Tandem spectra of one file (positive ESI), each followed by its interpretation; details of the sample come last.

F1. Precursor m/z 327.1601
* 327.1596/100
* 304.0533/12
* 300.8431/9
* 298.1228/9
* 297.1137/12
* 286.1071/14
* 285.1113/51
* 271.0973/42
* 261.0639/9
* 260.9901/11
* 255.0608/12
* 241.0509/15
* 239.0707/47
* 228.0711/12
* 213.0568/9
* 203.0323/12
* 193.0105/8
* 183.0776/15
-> Ion formula probably C20H23O4+. RT 4.9 min.

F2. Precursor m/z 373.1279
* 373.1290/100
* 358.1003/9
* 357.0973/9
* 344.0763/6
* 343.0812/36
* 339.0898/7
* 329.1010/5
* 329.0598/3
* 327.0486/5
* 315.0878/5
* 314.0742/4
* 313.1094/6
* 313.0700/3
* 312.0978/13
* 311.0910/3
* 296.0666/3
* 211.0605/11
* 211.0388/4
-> [M+H]+ of C20H20O7; a weak lead is Sinensetin, COc1ccc(-c2cc(=O)c3c(OC)c(OC)c(OC)cc3o2)cc1OC or something close to it. Class: Flavonoids. (p = 0.55). RT 4.9 min.
Assigned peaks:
211.0388 = C13H7O3+ (loss of C7H14O4)
211.0605 = C10H11O5+ (loss of C10H10O2)
311.0910 = C18H15O5+ (loss of C2H6O2)
313.0700 = C17H13O6+ (loss of C3H8O)
315.0878 = C17H15O6+ (loss of C3H6O)
329.1010 = C18H17O6+ (loss of C2H4O)
343.0812 = C18H15O7+ (loss of C2H6)
357.0973 = C19H17O7+ (loss of CH4)
373.1290 = C20H21O7+ (precursor)
Chance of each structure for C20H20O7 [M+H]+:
Sinensetin, COc1ccc(-c2cc(=O)c3c(OC)c(OC)c(OC)cc3o2)cc1OC: 25%
Cerosilin B, COc1cc(-c2cc(=O)c3c(OC)c(OC)ccc3o2)cc(OC)c1OC: 4%
COc1cc(OC)c2c(=O)cc(-c3cc(OC)c(OC)c(OC)c3)oc2c1: 4%
not listed: 67%

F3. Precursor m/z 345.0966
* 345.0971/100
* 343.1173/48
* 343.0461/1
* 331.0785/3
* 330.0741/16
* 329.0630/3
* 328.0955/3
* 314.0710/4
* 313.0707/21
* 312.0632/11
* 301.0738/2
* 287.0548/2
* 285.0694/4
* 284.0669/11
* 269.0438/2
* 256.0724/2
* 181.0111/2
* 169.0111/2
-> Ion formula C18H17O7+; adduct and structure open. (p = 1.00). RT 4.9 min.
Assigned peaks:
269.0438 = C15H9O5+ (loss of C3H8O2)
313.0707 = C17H13O6+ (loss of CH4O)
329.0630 = C17H13O7+ (loss of CH4)
345.0971 = C18H17O7+ (precursor)

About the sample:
Organism or sample type: Citrus sinensis
Mass spectrometer: maXis 4G
Preparation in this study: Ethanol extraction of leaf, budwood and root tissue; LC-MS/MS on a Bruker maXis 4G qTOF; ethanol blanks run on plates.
Run details: disease rating: 3.5; strain: Hamlin scion; material: Leaf; extract: ethanol; genotype: rootstock Swingle; health: Sick; setting: orchard grove
Title: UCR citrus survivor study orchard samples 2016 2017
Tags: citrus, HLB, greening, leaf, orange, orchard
